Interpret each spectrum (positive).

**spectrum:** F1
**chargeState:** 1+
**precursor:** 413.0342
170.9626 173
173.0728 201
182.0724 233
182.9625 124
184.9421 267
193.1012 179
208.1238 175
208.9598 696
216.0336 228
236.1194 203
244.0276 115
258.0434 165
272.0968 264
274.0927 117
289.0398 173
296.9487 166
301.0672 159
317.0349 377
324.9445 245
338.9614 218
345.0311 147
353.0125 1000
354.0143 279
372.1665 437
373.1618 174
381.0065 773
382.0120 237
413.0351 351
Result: Losses from the precursor: CH4O to 381.0065, C2H4O2 to 353.0125. No confident formula. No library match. Observed at 633 s.

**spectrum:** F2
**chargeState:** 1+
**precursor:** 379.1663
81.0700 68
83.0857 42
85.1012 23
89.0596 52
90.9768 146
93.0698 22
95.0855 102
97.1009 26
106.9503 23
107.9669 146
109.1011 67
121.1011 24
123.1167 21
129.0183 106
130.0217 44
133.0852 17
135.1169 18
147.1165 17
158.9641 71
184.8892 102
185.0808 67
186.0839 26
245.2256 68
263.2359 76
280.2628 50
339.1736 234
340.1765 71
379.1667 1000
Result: Fragments with one fitting formula: 147.1165 C11H15+, 135.1169 C10H15+, 123.1167 C9H15+, 121.1011 C9H13+, 109.1011 C8H13+, 97.1009 C7H13+, 95.0855 C7H11+, 93.0698 C7H9+, 89.0596 C4H9O2+, 85.1012 C6H13+, 83.0857 C6H11+, 81.0700 C6H9+. Often a marker: 89.0596 (polyethylene glycol unit); isomers are possible. No confident formula. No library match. Observed at 632 s.

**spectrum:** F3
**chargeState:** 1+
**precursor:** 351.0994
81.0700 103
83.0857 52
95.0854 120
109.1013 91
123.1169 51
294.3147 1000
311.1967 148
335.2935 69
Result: Ion formula C19H20KO4+; adduct and structure open. This ion alone may not settle the call. Much of the strong signal is not assigned to this ion. Observed at 631 s.

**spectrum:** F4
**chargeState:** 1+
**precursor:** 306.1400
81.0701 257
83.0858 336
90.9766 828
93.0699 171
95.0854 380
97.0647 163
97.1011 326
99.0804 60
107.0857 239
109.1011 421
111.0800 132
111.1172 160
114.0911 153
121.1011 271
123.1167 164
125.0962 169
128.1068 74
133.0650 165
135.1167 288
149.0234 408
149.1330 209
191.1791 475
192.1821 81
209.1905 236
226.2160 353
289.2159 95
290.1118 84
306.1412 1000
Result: Fragments with one fitting formula: 97.1011 C7H13+, 95.0854 C7H11+, 93.0699 C7H9+, 83.0858 C6H11+, 81.0701 C6H9+. No confident formula. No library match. Observed at 630 s.

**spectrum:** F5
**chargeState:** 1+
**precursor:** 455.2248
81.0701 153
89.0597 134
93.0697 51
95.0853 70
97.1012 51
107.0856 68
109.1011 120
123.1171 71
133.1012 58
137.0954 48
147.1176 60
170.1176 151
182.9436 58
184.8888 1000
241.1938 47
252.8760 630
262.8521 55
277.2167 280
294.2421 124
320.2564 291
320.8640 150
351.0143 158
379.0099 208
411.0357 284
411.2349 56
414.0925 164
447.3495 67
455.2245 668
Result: Fragments with one fitting formula: 147.1176 C11H15+, 133.1012 C10H13+, 123.1171 C9H15+, 109.1011 C8H13+, 107.0856 C8H11+, 97.1012 C7H13+, 95.0853 C7H11+, 93.0697 C7H9+, 89.0597 C4H9O2+, 81.0701 C6H9+. No confident formula. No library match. Observed at 632 s.

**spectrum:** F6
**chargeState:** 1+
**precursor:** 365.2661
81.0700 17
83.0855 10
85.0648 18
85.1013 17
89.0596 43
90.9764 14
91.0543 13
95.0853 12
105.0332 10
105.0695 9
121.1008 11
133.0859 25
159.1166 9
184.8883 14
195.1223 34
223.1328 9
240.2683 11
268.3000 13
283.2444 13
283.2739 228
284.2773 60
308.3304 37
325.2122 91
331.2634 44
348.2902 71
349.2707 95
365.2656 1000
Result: Fragments with one fitting formula: 95.0853 C7H11+, 91.0543 C7H7+, 89.0596 C4H9O2+, 85.1013 C6H13+, 81.0700 C6H9+. Often a marker: 89.0596 (polyethylene glycol unit); isomers are possible. No confident formula. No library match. Observed at 630 s.

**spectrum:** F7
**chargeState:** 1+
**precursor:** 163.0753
105.0335 1000 (C7H5O+ loss of C3H6O)
106.0367 106
122.0711 111
123.0917 140
147.0914 159
163.0766 214 (C10H11O2+ (precursor))
Result: Tentative composition C10H11O2+. Possibly formed in the source. Confidence 0.87. Observed at 629 s.

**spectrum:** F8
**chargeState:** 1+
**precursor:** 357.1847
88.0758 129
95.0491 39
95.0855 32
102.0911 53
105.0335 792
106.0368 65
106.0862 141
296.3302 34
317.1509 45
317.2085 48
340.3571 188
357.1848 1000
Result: Fragments with one fitting formula: 106.0862 C4H12NO2+, 88.0758 C4H10NO+. Formula candidates: C17H29N2O4S+ (69% of fragment height). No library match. Observed at 632 s.

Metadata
MS platform: Q Exactive
Study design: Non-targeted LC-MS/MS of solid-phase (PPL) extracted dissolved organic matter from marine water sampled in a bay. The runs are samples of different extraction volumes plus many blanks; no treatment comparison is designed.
Method: positive mode
Run type: blank
Data set: Marine DOM Hawaii K-Bay Survey
